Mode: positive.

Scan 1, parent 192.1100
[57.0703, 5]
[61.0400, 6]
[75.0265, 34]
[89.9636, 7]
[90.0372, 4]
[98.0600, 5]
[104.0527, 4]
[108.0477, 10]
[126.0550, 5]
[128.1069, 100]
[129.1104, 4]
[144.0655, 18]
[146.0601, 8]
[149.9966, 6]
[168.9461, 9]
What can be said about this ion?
By mass alone: 128.1069 C7H14NO+, 98.0600 C5H8NO+. No formula scored well. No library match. tR 59 s.

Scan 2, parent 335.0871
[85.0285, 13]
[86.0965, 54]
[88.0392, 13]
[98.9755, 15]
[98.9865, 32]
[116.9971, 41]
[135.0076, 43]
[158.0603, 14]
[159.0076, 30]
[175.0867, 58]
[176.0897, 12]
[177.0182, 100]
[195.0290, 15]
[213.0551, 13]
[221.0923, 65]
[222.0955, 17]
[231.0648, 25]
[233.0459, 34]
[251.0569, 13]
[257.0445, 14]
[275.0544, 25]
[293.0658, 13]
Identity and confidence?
Likely calcium adduct ion: CaC9H19N4O7+. Confidence 0.63. tR 60 s.

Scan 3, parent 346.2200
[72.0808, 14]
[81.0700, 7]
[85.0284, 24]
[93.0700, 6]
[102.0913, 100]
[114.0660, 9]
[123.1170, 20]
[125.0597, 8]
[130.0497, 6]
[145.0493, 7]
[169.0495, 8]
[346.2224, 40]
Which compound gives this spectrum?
By mass alone: 130.0497 C5H8NO3+, 125.0597 C7H9O2+, 123.1170 C9H15+, 114.0660 C4H8N3O+, 102.0913 C5H12NO+, 93.0700 C7H9+, 85.0284 C4H5O2+, 81.0700 C6H9+, 72.0808 C4H10N+. Candidate ion formulas, none certain: C21H32NOS+ 0.09. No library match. tR 61 s.

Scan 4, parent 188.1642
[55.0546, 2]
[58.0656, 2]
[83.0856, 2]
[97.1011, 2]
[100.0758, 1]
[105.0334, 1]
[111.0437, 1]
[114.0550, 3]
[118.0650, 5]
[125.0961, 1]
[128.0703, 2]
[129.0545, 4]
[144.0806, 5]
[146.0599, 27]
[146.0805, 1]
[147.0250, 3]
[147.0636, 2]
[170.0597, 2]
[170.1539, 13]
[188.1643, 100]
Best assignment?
C10H22NO2+; most likely C10H21NO2 as [M+H]+. No structure assigned. tR 64 s.

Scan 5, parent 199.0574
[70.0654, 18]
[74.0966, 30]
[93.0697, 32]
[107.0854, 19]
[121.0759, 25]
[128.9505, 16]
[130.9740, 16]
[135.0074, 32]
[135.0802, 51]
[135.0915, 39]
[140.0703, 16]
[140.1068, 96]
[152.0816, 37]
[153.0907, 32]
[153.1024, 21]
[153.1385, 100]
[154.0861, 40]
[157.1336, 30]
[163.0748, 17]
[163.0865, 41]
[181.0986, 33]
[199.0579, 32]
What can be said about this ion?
No formula scored well. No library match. tR 64 s.

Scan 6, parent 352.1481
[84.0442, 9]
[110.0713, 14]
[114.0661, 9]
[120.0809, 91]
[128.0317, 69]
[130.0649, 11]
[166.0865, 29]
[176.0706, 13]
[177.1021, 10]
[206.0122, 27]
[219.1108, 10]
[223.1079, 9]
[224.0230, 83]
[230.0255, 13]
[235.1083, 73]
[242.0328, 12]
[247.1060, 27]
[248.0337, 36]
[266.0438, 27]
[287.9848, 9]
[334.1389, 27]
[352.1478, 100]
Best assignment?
C14H23N3NaO6+; most likely C14H23N3O6 as [M+Na]+. No structure assigned. Confidence 0.88. tR 67 s.
Peaks:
- 84.0442 = C4H6NO+
- 110.0713 = C5H8N3+
- 114.0661 = C4H8N3O+
- 120.0809 = C8H10N+
- 128.0317 = C3H7NNaO3+
- 130.0649 = C9H8N+
- 166.0865 = C9H12NO2+
- 176.0706 = C10H10NO2+
- 177.1021 = C10H13N2O+
- 219.1108 = C10H16N2NaO2+
- 223.1079 = C11H15N2O3+
- 235.1083 = C12H15N2O3+
- 247.1060 = C11H16N2NaO3+
- 352.1478 = precursor

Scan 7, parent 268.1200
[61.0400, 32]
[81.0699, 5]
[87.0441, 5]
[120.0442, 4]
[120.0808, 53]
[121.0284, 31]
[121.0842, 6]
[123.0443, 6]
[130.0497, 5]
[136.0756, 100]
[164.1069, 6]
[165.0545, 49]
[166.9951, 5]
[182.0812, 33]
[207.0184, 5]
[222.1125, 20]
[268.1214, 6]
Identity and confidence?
By mass alone: 164.1069 C10H14NO+, 136.0756 C8H10NO+, 123.0443 C7H7O2+, 120.0808 C8H10N+. No formula scored well. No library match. tR 67 s.

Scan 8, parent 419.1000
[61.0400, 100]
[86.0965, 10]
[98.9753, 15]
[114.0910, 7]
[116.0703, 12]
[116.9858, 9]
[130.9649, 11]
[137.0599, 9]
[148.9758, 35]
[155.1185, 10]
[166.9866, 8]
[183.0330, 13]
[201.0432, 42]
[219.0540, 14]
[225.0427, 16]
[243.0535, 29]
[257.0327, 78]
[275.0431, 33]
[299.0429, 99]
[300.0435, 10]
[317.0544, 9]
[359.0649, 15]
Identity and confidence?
By mass alone: 155.1185 C8H15N2O+, 116.0703 C5H10NO2+, 86.0965 C5H12N+. No formula scored well. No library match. tR 68 s.

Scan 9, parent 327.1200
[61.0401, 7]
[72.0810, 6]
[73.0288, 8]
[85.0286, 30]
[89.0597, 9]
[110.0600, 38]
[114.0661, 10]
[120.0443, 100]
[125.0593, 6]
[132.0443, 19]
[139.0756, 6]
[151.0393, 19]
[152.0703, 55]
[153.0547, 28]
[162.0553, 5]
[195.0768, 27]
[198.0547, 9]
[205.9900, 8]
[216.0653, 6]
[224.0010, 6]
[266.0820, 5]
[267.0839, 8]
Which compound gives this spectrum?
C14H19N2O7+; most likely C14H18N2O7 as [M+H]+. No structure assigned. Confidence 0.90. tR 68 s.
Peaks:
- 72.0810 = C4H10N+
- 73.0288 = C3H5O2+
- 85.0286 = C4H5O2+
- 89.0597 = C4H9O2+
- 110.0600 = C6H8NO+
- 120.0443 = C7H6NO+
- 125.0593 = C7H9O2+
- 132.0443 = C8H6NO+
- 139.0756 = C8H11O2+
- 151.0393 = C8H7O3+
- 152.0703 = C8H10NO2+
- 153.0547 = C8H9O3+
- 162.0553 = C9H8NO2+
- 195.0768 = C9H11N2O3+
- 198.0547 = C12H8NO2+
- 216.0653 = C12H10NO3+

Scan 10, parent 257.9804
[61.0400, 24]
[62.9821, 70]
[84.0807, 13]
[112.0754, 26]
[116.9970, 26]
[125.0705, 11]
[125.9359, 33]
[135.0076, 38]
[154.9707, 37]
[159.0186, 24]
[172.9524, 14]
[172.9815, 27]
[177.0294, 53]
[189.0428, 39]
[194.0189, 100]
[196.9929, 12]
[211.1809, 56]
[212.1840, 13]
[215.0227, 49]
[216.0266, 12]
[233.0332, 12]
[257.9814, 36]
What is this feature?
No formula scored well. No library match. tR 69 s.

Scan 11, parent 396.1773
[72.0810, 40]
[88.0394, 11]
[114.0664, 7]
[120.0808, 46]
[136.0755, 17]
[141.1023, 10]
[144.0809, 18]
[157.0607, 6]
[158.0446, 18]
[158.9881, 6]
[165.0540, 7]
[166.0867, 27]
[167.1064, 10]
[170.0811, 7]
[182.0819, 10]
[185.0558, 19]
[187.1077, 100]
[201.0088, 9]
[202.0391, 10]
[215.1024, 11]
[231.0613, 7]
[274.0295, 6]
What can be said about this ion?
By mass alone: 170.0811 C8H12NO3+, 166.0867 C9H12NO2+, 157.0607 C6H9N2O3+, 144.0809 C10H10N+, 141.1023 C7H13N2O+, 136.0755 C8H10NO+, 120.0808 C8H10N+, 88.0394 C3H6NO2+, 72.0810 C4H10N+. No formula scored well. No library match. tR 73 s.

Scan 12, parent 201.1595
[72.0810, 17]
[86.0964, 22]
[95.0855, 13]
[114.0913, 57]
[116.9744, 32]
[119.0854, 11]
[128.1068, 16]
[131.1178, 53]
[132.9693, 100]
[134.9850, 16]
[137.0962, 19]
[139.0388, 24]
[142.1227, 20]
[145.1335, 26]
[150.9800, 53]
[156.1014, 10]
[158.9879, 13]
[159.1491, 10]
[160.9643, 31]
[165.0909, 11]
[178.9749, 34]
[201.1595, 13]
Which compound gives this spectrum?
C10H21N2O2+; most likely C10H20N2O2 as [M+H]+. No structure assigned. Much of the strong signal is not assigned to this ion. tR 74 s.

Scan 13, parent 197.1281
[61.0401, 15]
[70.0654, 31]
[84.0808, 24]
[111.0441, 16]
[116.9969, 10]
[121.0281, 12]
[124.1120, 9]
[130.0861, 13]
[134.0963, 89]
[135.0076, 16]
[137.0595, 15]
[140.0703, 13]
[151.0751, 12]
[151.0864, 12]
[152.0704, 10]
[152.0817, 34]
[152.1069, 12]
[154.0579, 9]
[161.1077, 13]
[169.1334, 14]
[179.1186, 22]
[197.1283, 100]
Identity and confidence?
Tentative composition C10H17N2O2+. Confidence 0.88. tR 75 s.
Peaks:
- 70.0654 = C4H8N+
- 84.0808 = C5H10N+
- 111.0441 = C6H7O2+ (C4H10N2 lost)
- 124.1120 = C8H14N+ (C2H3NO2 lost)
- 130.0861 = C6H12NO2+ (C4H5N lost)
- 134.0963 = C9H12N+ (CH5NO2 lost)
- 137.0595 = C8H9O2+ (C2H8N2 lost)
- 140.0703 = C7H10NO2+ (C3H7N lost)
- 151.0751 = C9H11O2+ (CH6N2 lost)
- 151.0864 = C8H11N2O+ (C2H6O lost)
- 152.0704 = C8H10NO2+ (C2H7N lost)
- 152.1069 = C9H14NO+ (CH3NO lost)
- 161.1077 = C10H13N2+ (2 H2O lost)
- 169.1334 = C9H17N2O+ (CO lost)
- 179.1186 = C10H15N2O+ (H2O lost)
- 197.1283 = precursor

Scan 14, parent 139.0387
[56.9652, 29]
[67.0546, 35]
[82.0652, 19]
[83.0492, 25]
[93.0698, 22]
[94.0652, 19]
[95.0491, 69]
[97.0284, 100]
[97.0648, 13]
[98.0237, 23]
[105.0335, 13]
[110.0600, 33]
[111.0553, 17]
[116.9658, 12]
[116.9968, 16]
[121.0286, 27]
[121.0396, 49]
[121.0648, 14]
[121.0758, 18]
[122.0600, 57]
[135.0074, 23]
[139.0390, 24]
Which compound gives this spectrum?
C7H7O3+; most likely C7H6O3 as [M+H]+. No structure assigned. tR 77 s.

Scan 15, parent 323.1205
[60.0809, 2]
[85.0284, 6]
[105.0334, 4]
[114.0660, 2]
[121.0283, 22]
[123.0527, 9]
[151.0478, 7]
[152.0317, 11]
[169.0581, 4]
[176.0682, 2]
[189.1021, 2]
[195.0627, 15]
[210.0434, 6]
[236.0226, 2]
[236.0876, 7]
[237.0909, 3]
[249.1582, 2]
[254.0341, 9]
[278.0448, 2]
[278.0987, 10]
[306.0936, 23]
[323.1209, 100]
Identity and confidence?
C13H20N2NaO6+; most likely C13H20N2O6 as [M+Na]+. No structure assigned. Likely class: Carboxylic acids and derivatives. This scan alone may not settle the call. Confidence 0.86. tR 79 s.
Peaks:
- 60.0809 = C3H10N+
- 85.0284 = C4H5O2+
- 105.0334 = C7H5O+
- 121.0283 = C7H5O2+
- 123.0527 = C4H8N2NaO+
- 151.0478 = C5H8N2NaO2+
- 152.0317 = C5H7NNaO3+
- 169.0581 = C5H10N2NaO3+
- 176.0682 = C8H11NNaO2+
- 189.1021 = C11H13N2O+
- 195.0627 = C8H12NaO4+
- 278.0987 = C12H17NNaO5+ (CH3NO lost)
- 306.0936 = C13H17NNaO6+ (NH3 lost)
- 323.1209 = precursor

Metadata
Organism: Homo sapiens
Mass spectrometer: Q Exactive
Study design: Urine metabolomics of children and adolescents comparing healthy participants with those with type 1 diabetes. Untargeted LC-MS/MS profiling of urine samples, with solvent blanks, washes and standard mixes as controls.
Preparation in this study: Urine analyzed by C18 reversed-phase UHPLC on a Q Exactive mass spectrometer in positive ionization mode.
Method: C18 RP-UHPLC positive mode, Q Exactive
Clinical group: healthy
Material: urine
Dataset: SEED Grants - - Urine
